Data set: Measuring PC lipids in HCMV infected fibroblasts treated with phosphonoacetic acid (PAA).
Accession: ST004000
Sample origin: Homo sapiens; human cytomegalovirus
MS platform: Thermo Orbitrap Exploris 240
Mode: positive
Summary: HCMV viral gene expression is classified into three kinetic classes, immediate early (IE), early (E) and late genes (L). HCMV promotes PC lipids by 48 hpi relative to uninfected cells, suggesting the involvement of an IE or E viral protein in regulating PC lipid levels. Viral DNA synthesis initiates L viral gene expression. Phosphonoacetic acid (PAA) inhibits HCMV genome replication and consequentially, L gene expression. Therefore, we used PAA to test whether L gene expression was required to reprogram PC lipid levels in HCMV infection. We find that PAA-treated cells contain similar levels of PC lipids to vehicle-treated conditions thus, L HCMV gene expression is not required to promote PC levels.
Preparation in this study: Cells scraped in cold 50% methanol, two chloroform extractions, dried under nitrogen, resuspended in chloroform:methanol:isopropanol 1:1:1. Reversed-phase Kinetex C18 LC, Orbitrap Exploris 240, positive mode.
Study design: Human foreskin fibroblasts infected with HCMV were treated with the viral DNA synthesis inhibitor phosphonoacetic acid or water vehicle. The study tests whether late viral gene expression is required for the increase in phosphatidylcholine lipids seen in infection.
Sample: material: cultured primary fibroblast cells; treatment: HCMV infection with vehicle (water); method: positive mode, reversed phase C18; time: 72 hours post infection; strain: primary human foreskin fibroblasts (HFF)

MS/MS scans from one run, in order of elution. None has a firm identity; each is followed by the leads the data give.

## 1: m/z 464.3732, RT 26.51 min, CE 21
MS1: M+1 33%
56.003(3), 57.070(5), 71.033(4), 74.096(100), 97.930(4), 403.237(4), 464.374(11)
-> Tentative composition C28H50NO4+. This scan alone may not settle the call.
Annotated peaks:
- m/z 464.374 C28H50NO4+ (precursor)
- m/z 74.096 C4H12N+
- m/z 57.070 C4H9+

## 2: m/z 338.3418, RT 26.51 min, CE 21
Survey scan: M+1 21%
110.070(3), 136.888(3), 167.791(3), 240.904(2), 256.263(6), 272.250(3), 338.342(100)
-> Tentative composition C22H44NO+.

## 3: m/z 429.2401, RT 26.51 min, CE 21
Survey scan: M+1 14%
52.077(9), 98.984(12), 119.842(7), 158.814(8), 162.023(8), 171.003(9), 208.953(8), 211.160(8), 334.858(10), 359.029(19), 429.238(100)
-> Reads as siloxane background ion. This scan alone may not settle the call.

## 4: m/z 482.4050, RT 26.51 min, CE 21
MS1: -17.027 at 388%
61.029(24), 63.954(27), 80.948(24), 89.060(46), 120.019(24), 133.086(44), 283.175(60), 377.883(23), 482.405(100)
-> Likely formula C25H52O7 ([M+NH4]+, ion C25H56NO7+). Likely class: Organooxygen compounds. This scan alone may not settle the call.
Ranked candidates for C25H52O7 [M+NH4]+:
- 20% CCCCCCCCCCCCCOCCOCCOCCOCCOCCOCCO
- 9% CCCCCCCCCCCC(C)OCCOCCOCCOCCOCCOCCO (in silico)
- 71% other
Annotated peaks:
- m/z 482.405 C25H56NO7+ (precursor)
- m/z 283.175 C12H27O7+
- m/z 61.029 C2H5O2+

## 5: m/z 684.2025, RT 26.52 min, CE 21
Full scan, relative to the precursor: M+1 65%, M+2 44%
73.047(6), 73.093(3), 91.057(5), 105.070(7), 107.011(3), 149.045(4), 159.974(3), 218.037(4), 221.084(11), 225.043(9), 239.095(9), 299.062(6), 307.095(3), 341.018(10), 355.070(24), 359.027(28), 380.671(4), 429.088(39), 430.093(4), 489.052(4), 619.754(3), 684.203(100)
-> Reads as siloxane background ion.

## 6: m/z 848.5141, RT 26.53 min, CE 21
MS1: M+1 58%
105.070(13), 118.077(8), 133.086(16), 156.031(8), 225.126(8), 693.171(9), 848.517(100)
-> Tentative composition C46H74NO13+. This scan alone may not settle the call.
Annotated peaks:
- m/z 848.517 C46H74NO13+ (precursor)
- m/z 118.077 C9H10+•
- m/z 105.070 C8H9+

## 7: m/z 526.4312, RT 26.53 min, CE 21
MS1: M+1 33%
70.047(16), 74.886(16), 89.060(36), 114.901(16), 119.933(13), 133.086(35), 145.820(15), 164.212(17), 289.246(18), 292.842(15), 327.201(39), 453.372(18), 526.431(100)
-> The ion is C27H60NO8+. This scan alone may not settle the call.

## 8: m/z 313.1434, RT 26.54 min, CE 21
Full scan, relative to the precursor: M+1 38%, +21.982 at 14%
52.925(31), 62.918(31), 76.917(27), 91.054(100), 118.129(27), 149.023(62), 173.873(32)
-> [M+H]+ of C19H20O4; a weak lead is Benzyl butyl phthalate, CCCCOC(=O)c1ccccc1C(=O)OCc1ccccc1 or something close to it. Likely class: Benzene and substituted derivatives.
Ranked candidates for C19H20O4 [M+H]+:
- 65% Benzyl butyl phthalate, CCCCOC(=O)c1ccccc1C(=O)OCc1ccccc1
- 35% other
Annotated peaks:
- m/z 149.023 C8H5O3+
- m/z 91.054 C7H7+

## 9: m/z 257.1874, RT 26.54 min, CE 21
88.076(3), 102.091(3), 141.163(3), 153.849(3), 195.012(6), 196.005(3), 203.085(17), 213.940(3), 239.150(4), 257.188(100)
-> Unknown. The spectrum may be mixed.

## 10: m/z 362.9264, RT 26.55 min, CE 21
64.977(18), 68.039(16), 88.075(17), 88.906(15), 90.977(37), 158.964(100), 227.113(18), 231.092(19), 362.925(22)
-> Likely salt cluster ion: C5HO6F6Na4+.

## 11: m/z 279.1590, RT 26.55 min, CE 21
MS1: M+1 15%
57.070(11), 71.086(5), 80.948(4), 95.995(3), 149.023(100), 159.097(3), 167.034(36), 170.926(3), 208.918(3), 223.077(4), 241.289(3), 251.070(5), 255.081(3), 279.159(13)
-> [M+H]+ of C16H22O4; best candidate, uncertain: MEHP, CCCCC(CC)COC(=O)c1ccccc1C(=O)O.
Ranked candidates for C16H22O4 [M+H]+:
- 66% MEHP, CCCCC(CC)COC(=O)c1ccccc1C(=O)O
- 4% Octyl hydrogen phthalate, CCCCCCCCOC(=O)c1ccccc1C(=O)O
- 30% other
Annotated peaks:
- m/z 279.159 C16H23O4+ (precursor)
- m/z 167.034 C8H7O4+
- m/z 149.023 C8H5O3+
- m/z 71.086 C5H11+
- m/z 57.070 C4H9+

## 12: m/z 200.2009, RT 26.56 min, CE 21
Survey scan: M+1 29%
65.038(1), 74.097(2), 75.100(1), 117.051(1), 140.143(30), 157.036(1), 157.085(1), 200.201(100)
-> Likely formula C12H25NO ([M+H]+, ion C12H26NO+).
Annotated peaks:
- m/z 200.201 C12H26NO+ (precursor)
- m/z 140.143 C9H18N+ (C3H8O lost)
- m/z 74.097 C4H12N+

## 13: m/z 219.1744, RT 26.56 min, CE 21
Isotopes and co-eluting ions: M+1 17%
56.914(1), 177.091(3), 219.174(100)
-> Tentative composition C15H23O+. This scan alone may not settle the call.

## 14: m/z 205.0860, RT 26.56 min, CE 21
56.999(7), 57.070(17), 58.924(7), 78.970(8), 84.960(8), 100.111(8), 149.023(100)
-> The ion is C12H13O3+.
Ranked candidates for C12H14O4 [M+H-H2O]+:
- 30% Diethyl phthalate, CCOC(=O)c1ccccc1C(=O)OCC
- 5% Monobutyl phthalate, CCCCOC(=O)c1ccccc1C(=O)O
- 65% other
Annotated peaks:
- m/z 149.023 C8H5O3+ (C4H8 lost)
- m/z 57.070 C4H9+

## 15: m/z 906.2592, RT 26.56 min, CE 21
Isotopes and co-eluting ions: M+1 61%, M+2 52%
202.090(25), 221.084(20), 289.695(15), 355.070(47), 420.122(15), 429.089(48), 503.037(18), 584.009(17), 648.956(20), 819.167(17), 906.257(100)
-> Reads as siloxane background ion. This scan alone may not settle the call.
